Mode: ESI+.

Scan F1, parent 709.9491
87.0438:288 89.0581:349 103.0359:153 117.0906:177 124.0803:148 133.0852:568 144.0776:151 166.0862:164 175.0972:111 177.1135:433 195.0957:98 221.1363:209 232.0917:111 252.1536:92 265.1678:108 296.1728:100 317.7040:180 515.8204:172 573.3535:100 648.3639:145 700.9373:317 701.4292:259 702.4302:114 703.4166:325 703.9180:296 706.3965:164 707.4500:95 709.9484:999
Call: Small ions: 166.0862 C9H12NO2+, 117.0906 C6H13O2+, 87.0438 C4H7O2+. Eluted at 224 s.

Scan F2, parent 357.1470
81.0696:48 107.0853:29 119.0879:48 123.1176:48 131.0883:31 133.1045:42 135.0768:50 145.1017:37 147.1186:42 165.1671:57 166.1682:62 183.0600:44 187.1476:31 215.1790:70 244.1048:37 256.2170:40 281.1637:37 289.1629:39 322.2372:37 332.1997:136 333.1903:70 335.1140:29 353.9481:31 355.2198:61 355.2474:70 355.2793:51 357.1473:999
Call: Small ions: 107.0853 C8H11+, 81.0696 C6H9+. Eluted at 314 s.

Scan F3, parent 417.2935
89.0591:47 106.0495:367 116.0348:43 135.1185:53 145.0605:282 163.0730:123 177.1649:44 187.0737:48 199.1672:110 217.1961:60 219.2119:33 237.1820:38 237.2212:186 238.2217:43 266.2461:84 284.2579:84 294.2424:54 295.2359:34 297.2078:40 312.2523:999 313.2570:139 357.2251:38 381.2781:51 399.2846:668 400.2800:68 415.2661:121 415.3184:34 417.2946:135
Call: Small ions: 145.0605 C5H9N2O3+, 106.0495 C3H8NO3+. Eluted at 338 s.

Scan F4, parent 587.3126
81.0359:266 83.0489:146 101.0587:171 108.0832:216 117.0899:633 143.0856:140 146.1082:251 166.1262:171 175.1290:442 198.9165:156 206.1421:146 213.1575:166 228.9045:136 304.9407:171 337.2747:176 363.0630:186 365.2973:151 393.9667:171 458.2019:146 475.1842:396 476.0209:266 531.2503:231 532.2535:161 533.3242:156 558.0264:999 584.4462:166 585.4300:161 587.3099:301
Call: Precursor loses C4H8 to 531.2503. Small ions: 143.0856 C11H11+, 83.0489 C5H7O+. Eluted at 543 s.

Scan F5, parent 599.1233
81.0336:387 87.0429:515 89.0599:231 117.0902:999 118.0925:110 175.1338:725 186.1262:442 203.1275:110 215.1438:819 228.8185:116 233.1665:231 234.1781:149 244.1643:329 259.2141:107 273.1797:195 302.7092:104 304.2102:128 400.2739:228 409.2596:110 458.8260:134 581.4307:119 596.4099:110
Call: Small ions: 89.0599 C4H9O2+, 81.0336 C5H5O+. Eluted at 553 s.

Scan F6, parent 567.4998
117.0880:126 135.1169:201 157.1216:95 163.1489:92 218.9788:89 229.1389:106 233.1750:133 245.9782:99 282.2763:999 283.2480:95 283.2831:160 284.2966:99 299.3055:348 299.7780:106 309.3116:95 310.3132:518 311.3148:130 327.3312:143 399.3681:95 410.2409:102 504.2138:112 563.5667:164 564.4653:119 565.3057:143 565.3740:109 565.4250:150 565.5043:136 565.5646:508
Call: Ion formula probably C35H67O5+. The call may need more than this one scan. Some main peaks are unassigned, so the spectrum may be mixed. Eluted at 556 s.

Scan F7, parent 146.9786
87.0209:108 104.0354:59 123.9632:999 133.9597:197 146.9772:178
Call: Ion formula probably C2H7ClO3P+. What was isolated is the M+2 isotope of that ion. Eluted at 577 s.

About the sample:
Sample origin: Homo sapiens
Mass spectrometer: maXis
Preparation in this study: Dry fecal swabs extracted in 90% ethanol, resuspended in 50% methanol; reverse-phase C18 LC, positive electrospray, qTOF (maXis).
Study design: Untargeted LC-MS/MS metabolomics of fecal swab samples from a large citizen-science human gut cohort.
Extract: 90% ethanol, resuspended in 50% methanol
Material: feces
Clinical group: healthy
Data set: AmericanGut3K dataset
